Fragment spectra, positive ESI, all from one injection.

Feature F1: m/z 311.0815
(92.051, 0.15) (C6H6N+ from *c1ccc(N)cc1), (108.046, 0.27), (127.050, 0.03), (139.038, 0.03), (141.055, 0.05) (C7H9O3+), (154.061, 0.05) (C6H8N3O2+ from *Nc1cc(OC)nc(OC)n1), (155.069, 0.06), (156.012, 0.34) (C6H6NO2S+ from *S(=O)(=O)c1ccc(N)cc1), (156.078, 1.00), (157.013, 0.02), (157.080, 0.05), (158.081, 0.02), (173.059, 0.08), (218.023, 0.12) (C6H8N3O4S+ from *S(=O)(=O)Nc1cc(OC)nc(OC)n1), (230.078, 0.04), (245.104, 0.13) (C12H13N4O2+), (246.105, 0.04), (311.081, 0.23) (precursor)
ID: Likely Sulfadimethoxine, COc1cc(NS(=O)(=O)c2ccc(N)cc2)nc(OC)n1 (C12H14N4O4S, [M+H]+). Class: Benzene and substituted derivatives. RT 230 s.
Ranked candidates for C12H14N4O4S [M+H]+: Sulfadimethoxine, COc1cc(NS(=O)(=O)c2ccc(N)cc2)nc(OC)n1 (0.79) | sulphamoprine, COc1cc(OC)nc(NS(=O)(=O)c2ccc(N)cc2)n1 (0.09) | Sulfadoxine, COc1ncnc(NS(=O)(=O)c2ccc(N)cc2)c1OC (0.05) | not listed (0.07)

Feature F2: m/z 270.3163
(102.130, 0.05), (184.208, 0.04), (186.222, 0.33) (C12H28N+), (187.228, 0.06), (270.316, 1.00) (precursor)
ID: The ion is C18H40N+. Class: Organonitrogen compounds. This scan alone may not settle the call. RT 359 s.

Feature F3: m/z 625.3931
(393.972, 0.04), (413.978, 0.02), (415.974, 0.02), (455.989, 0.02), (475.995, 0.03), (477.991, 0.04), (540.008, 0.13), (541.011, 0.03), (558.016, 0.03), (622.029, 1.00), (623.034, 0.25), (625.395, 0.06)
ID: The ion is C32H58NaO10+. This ion alone may not settle the call. Some main peaks are unassigned, so the spectrum may be mixed. RT 394 s.

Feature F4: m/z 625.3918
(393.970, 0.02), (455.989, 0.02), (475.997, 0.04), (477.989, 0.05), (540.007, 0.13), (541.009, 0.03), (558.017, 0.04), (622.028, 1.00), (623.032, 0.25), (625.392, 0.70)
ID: The ion is C32H58NaO10+. This ion alone may not settle the call. Some main peaks are unassigned, so the spectrum may be mixed. RT 399 s.

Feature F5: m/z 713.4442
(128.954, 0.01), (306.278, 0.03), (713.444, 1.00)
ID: Tentative composition C36H66NaO12+. This ion alone may not settle the call. RT 400 s.

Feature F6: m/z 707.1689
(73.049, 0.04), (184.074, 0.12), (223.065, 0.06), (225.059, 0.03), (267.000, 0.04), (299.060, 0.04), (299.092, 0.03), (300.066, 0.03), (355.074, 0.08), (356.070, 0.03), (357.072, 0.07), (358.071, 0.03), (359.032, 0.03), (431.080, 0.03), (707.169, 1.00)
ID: Reads as siloxane background ion. This scan alone may not settle the call. RT 557 s.

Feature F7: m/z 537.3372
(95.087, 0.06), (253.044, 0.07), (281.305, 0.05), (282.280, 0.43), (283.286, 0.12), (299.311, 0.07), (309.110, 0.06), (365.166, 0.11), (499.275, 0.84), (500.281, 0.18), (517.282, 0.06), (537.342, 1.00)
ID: Tentative composition C28H50NaO8+. This ion alone may not settle the call. Some main peaks are unassigned, so the spectrum may be mixed. RT 573 s.

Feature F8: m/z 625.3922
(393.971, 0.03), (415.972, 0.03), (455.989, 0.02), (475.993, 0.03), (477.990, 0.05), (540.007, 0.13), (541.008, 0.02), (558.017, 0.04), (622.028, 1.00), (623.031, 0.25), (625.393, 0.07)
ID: Tentative composition C32H58NaO10+. This ion alone may not settle the call. Some main peaks are unassigned, so the spectrum may be mixed. RT 584 s.

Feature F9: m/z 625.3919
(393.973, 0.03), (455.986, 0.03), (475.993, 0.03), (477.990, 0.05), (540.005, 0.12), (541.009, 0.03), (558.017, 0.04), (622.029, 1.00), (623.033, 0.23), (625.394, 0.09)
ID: The ion is C32H58NaO10+. This ion alone may not settle the call. Some main peaks are unassigned, so the spectrum may be mixed. RT 594 s.

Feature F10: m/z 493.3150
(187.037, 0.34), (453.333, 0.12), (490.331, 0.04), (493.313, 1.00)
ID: [M+Na]+ of C26H46O7; best candidate, uncertain: CC(C)(C)CC(C)(C)c1ccc(OCCOCCOCCOCCOCCOCCO)cc1. This ion alone may not settle the call. RT 596 s.

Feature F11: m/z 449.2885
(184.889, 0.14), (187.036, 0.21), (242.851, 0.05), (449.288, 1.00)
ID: [M+Na]+ of C24H42O6; best candidate, uncertain: CC(C)(C)CC(C)(C)c1ccc(OCCOCCOCCOCCOCCO)cc1. Class: Benzene and substituted derivatives. This ion alone may not settle the call. RT 603 s.

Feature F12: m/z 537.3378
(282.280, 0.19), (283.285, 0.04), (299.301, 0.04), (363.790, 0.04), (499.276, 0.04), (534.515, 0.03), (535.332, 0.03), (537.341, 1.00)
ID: Tentative composition C28H50NaO8+. This ion alone may not settle the call. RT 607 s.

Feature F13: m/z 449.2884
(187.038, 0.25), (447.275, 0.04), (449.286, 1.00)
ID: The ion is C24H42NaO6+. This ion alone may not settle the call. RT 608 s.

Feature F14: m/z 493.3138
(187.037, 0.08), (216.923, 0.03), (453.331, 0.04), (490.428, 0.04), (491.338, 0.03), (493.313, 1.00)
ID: The ion is C26H46NaO7+. This ion alone may not settle the call. RT 626 s.

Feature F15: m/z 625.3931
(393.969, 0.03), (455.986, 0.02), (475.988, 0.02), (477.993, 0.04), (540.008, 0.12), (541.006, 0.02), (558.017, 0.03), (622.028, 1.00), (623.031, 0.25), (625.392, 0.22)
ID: The ion is C32H58NaO10+. This ion alone may not settle the call. Some main peaks are unassigned, so the spectrum may be mixed. RT 626 s.

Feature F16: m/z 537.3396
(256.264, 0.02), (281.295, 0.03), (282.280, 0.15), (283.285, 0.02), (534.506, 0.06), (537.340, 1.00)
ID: Tentative composition C28H50NaO8+. This ion alone may not settle the call. RT 640 s.

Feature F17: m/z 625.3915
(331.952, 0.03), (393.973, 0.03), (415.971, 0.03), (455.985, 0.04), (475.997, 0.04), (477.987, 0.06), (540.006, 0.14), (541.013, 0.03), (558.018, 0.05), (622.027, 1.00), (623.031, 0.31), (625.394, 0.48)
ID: The ion is C32H58NaO10+. This ion alone may not settle the call. Some main peaks are unassigned, so the spectrum may be mixed. RT 643 s.

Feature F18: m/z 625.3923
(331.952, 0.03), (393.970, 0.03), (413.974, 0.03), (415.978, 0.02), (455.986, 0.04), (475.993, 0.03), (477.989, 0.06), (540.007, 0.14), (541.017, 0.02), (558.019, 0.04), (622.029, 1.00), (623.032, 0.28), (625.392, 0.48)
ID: The ion is C32H58NaO10+. This ion alone may not settle the call. Some main peaks are unassigned, so the spectrum may be mixed. RT 646 s.

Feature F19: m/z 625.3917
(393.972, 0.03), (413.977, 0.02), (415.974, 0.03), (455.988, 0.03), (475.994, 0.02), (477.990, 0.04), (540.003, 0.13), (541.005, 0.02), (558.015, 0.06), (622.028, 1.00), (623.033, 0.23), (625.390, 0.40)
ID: The ion is C32H58NaO10+. This ion alone may not settle the call. Some main peaks are unassigned, so the spectrum may be mixed. RT 647 s.

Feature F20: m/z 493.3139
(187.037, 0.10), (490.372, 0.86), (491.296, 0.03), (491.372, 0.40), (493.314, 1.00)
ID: The ion is C26H46NaO7+. This ion alone may not settle the call. Some main peaks are unassigned, so the spectrum may be mixed. RT 655 s.

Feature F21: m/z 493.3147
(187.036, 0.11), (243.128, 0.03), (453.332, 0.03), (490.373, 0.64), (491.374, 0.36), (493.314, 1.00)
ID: The ion is C26H46NaO7+. This ion alone may not settle the call. RT 656 s.

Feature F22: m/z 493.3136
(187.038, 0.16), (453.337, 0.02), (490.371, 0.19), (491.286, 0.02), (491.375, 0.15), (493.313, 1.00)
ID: The ion is C26H46NaO7+. This ion alone may not settle the call. RT 659 s.

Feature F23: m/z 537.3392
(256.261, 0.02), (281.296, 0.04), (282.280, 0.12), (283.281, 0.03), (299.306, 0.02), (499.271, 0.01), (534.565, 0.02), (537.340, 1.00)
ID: Tentative composition C28H50NaO8+. This ion alone may not settle the call. RT 672 s.

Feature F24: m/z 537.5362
(281.296, 0.17) (C18H37N2+), (282.280, 1.00) (C18H36NO+), (283.283, 0.18), (299.306, 0.21) (C18H39N2O+), (300.308, 0.04), (537.535, 0.04) (precursor)
ID: [M+H]+ of C34H68N2O2; a weak lead is N-[2-(hexadecanoylamino)ethyl]hexadecanamide, CCCCCCCCCCCCCCCC(=O)NCCNC(=O)CCCCCCCCCCCCCCC or something close to it. Class: Fatty Acyls. RT 677 s.
Ranked candidates for C34H68N2O2 [M+H]+: N-[2-(hexadecanoylamino)ethyl]hexadecanamide, CCCCCCCCCCCCCCCC(=O)NCCNC(=O)CCCCCCCCCCCCCCC (0.68) | not listed (0.32)

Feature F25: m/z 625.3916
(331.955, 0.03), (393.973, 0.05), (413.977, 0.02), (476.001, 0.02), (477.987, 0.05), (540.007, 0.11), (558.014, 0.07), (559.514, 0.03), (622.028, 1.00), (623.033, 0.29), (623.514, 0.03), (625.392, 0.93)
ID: Tentative composition C32H58NaO10+. This ion alone may not settle the call. Some main peaks are unassigned, so the spectrum may be mixed. RT 680 s.

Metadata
Mass spectrometer: maXis
Run type: blank
Method: C18 RP-UHPLC, Bruker maXis Impact
Project: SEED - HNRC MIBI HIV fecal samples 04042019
